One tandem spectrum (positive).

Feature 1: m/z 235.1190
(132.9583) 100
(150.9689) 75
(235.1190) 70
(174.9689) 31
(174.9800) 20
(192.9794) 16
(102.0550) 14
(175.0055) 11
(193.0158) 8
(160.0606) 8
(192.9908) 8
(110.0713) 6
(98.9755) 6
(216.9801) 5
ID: By mass alone: 110.0713 C5H8N3+, 102.0550 C4H8NO2+. No formula scored well. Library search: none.
